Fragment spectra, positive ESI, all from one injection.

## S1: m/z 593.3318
593.3319 / 1000 (C33H45N4O6+ (precursor))
344.1720 / 817 (C19H24N2O4+•)
343.1640 / 413 (C19H23N2O4+)
285.1591 / 307 (C17H21N2O2+)
468.2479 / 138 (C26H34N3O5+ (loss of C7H11NO))
164.0702 / 106 (C9H10NO2+)
211.1223 / 100 (C14H15N2+)
469.2560 / 92
136.0756 / 91 (C8H10NO+)
271.1431 / 89 (C16H19N2O2+)
225.1383 / 83 (C15H17N2+)
212.1303 / 71
270.1361 / 61
180.1022 / 43 (C10H14NO2+)
283.1433 / 36 (C17H19N2O2+)
121.0883 / 27
269.1282 / 26
Result: Ion C33H45N4O6+, likely [M+H]+ of C33H44N4O6; structure open. Class: Tetrapyrroles and derivatives. Observed at 4.8 min.
Ranked candidates for C33H44N4O6 [M+H]+: CCC1=C(C)C(CC2=NC(=Cc3[nH]c(CC4NC(=O)C(C)C4CC)c(C)c3CCC(=O)O)C(CCC(=O)O)=C2C)NC1=O (in silico), p=0.17; none of these, p=0.83

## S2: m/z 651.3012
619.2744 / 1000 (C33H39N4O8+ (loss of CH4O))
478.1964 / 392 (C26H28N3O6+ (loss of C8H15NO3))
166.0862 / 326 (C9H12NO2+)
337.1171 / 309 (C19H17N2O4+)
140.0701 / 295 (C7H10NO2+)
279.1120 / 283 (C17H15N2O2+)
510.2221 / 204 (C27H32N3O7+ (loss of C7H11NO2))
309.1225 / 197 (C18H17N2O3+)
339.1329 / 193 (C19H19N2O4+)
297.1231 / 166 (C17H17N2O3+)
136.0757 / 154 (C8H10NO+)
601.2632 / 144 (C33H37N4O7+ (loss of CH6O2))
152.0704 / 140 (C8H10NO2+)
338.1258 / 124 (C19H18N2O4+•)
385.1364 / 123 (C17H23NO9+•)
651.3004 / 115 (C34H43N4O9+ (precursor))
69.0698 / 114 (C5H9+)
313.1176 / 113 (C17H17N2O4+)
265.1329 / 112 (C17H17N2O+)
371.1584 / 111 (C20H23N2O5+)
263.1174 / 103 (C17H15N2O+)
148.0762 / 95 (C9H10NO+)
Result: Ion C34H43N4O9+, likely [M+H]+ of C34H42N4O9; structure open. Class: Tetrapyrroles and derivatives. Observed at 4.9 min.
Ranked candidates for C34H42N4O9 [M+H]+: COC(=O)C1C(=O)c2c([nH]c(CC3NC(=O)C(C)=C3CCO)c2C)C1c1[nH]c(CC2NC(=O)C(CCO)=C2C)c(C)c1CCC(=O)O (in silico), p=0.06; COC(=O)C1C(=O)c2c([nH]c(Cc3[nH]c(C=O)c(C)c3CCO)c2C)C1c1[nH]c(CC2NC(=O)C(CO)C2C)c(C)c1CCC(=O)O (in silico), p=0.04; none of these, p=0.90

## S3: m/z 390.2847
104.0705 / 1000 (C4H10NO2+)
86.0599 / 466 (C4H8NO+)
390.2836 / 337 (C20H40NO6+ (precursor))
204.1591 / 178 (C10H22NO3+ (loss of C10H18O3))
58.0653 / 136 (C3H8N+)
130.0650 / 70 (C9H8N+)
276.1801 / 65 (C13H26NO5+ (loss of C7H14O))
131.0685 / 46
Result: Ion formula probably C20H40NO6+. A better scan would help confirm this. Observed at 4.9 min.

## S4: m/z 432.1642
387.1063 / 1000 (C20H19O8+ (loss of C2H7N))
207.0283 / 169 (C10H7O5+)
131.0488 / 148 (C9H7O+)
179.0335 / 126 (C9H7O4+)
150.0674 / 114 (C9H10O2+•)
105.0698 / 102 (C8H9+)
93.0699 / 97 (C7H9+)
79.0540 / 92 (C6H7+)
67.0542 / 89 (C5H7+)
209.0443 / 88 (C10H9O5+)
70.0650 / 88
107.0490 / 82 (C7H7O+)
88.0756 / 74
95.0854 / 74 (C7H11+)
131.0852 / 71 (C10H11+)
95.0492 / 69 (C6H7O+)
145.1007 / 65 (C11H13+)
81.0700 / 65 (C6H9+)
69.0698 / 65 (C5H9+)
263.0547 / 63 (C13H11O6+ (loss of C9H15NO2))
337.0713 / 58 (C19H13O6+ (loss of C3H13NO2))
135.0431 / 57 (C8H7O2+)
Result: Ion formula C22H26NO8+; adduct and structure open. Class: Coumarinolignans. A better scan would help confirm this. Observed at 4.9 min.

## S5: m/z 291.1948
291.1950 / 1000 (C18H27O3+ (precursor))
166.0860 / 824
93.0695 / 410 (C7H9+ (loss of C11H18O3))
273.1842 / 395 (C18H25O2+ (loss of H2O))
81.0697 / 390 (C6H9+)
119.0852 / 361 (C9H11+ (loss of C9H16O3))
79.0541 / 281 (C6H7+)
105.0697 / 274 (C8H9+ (loss of C10H18O3))
55.0544 / 244 (C4H7+)
107.0852 / 238 (C8H11+ (loss of C10H16O3))
67.0543 / 238 (C5H7+)
95.0854 / 212 (C7H11+ (loss of C11H16O3))
69.0697 / 200 (C5H9+)
131.0851 / 200 (C10H11+ (loss of C8H16O3))
109.0649 / 197 (C7H9O+ (loss of C11H18O2))
149.0960 / 179 (C10H13O+ (loss of C8H14O2))
95.0490 / 179 (C6H7O+ (loss of C12H20O2))
145.1007 / 178 (C11H13+ (loss of C7H14O3))
121.0646 / 171 (C8H9O+ (loss of C10H18O2))
135.0801 / 171 (C9H11O+ (loss of C9H16O2))
107.0489 / 162 (C7H7O+ (loss of C11H20O2))
123.0798 / 151 (C8H11O+ (loss of C10H16O2))
Result: Ion formula C18H27O3+; adduct and structure open. Observed at 4.9 min.

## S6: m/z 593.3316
344.1719 / 1000 (C19H24N2O4+•)
593.3316 / 937 (C33H45N4O6+ (precursor))
343.1641 / 526 (C19H23N2O4+)
285.1590 / 356 (C17H21N2O2+)
211.1225 / 154 (C14H15N2+)
164.0703 / 137 (C9H10NO2+)
468.2481 / 126 (C26H34N3O5+ (loss of C7H11NO))
225.1385 / 115 (C15H17N2+)
136.0755 / 111 (C8H10NO+)
271.1434 / 96 (C16H19N2O2+)
212.1302 / 88
469.2546 / 80
270.1356 / 78
269.1273 / 60 (C16H17N2O2+)
283.1437 / 49 (C17H19N2O2+)
180.1017 / 36
83.0853 / 31
55.0544 / 31
121.0884 / 30
Result: Ion C33H45N4O6+, likely [M+H]+ of C33H44N4O6; structure open. Class: Tetrapyrroles and derivatives. Observed at 4.9 min.
Ranked candidates for C33H44N4O6 [M+H]+: CCC1=C(C)C(CC2=NC(=Cc3[nH]c(CC4NC(=O)C(C)C4CC)c(C)c3CCC(=O)O)C(CCC(=O)O)=C2C)NC1=O (in silico), p=0.17; none of these, p=0.83

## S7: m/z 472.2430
180.1016 / 1000 (C10H14NO2+)
347.1591 / 349 (C18H23N2O5+ (loss of C7H11NO))
303.1697 / 222 (C17H23N2O3+ (loss of C8H11NO3))
124.0755 / 101 (C7H10NO+)
472.2401 / 90 (C25H34N3O6+ (precursor))
168.0651 / 74 (C8H10NO3+)
108.0443 / 70 (C6H6NO+)
138.0912 / 65 (C8H12NO+)
120.0807 / 54 (C8H10N+)
Result: Ion formula probably C25H34N3O6+. Another ion of the same compound would help confirm this. Observed at 4.9 min.

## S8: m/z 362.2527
291.1945 / 1000 (C18H27O3+ (loss of H9NO3))
123.0802 / 541 (C8H11O+)
81.0699 / 386 (C6H9+)
95.0852 / 289 (C7H11+)
67.0542 / 271 (C5H7+)
327.2155 / 254 (C18H31O5+ (loss of H2O + NH3))
309.2055 / 254 (C18H29O4+ (loss of 2 H2O + NH3))
93.0697 / 240 (C7H9+)
105.0697 / 201 (C8H9+)
55.0544 / 193 (C4H7+)
79.0543 / 191 (C6H7+)
69.0698 / 186 (C5H9+)
121.1011 / 175 (C9H13+)
83.0490 / 175 (C5H7O+)
83.0855 / 173 (C6H11+)
91.0652 / 161
95.0490 / 152 (C6H7O+)
57.0336 / 150 (C3H5O+)
149.0963 / 148 (C10H13O+)
97.1009 / 145 (C7H13+)
119.0854 / 143 (C9H11+)
273.1844 / 131 (C18H25O2+ (loss of H11NO4))
Result: [M+NH4]+ of C18H32O6; a weak lead is delta14-9-PhytoF, CCC(O)C=CC(O)C1CC(O)C(CCCCCCCC(=O)O)O1 or something close to it. Observed at 4.9 min.
Ranked candidates for C18H32O6 [M+NH4]+: delta14-10-PhytoF, CCC(O)C=CC1OC(C(O)CCCCCCCC(=O)O)CC1O, p=0.12; delta14-9-PhytoF, CCC(O)C=CC(O)C1CC(O)C(CCCCCCCC(=O)O)O1, p=0.06; FA 18:2+4O, CCC(O)C1CC(O)C(C=CC(O)CCCCCCCC(=O)O)O1, p=0.06; delta10-13-PhytoF, CCC1OC(C(O)C=CC(O)CCCCCCCC(=O)O)CC1O, p=0.05; none of these, p=0.71

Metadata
Organism: Mus musculus
Acquired on: Q Exactive
Genotype: Baat knockout
Material: feces
Extract: 70% methanol
Data set: BAAT knockout mouse metabolome
Tags: Mouse, bile acid, BAAT
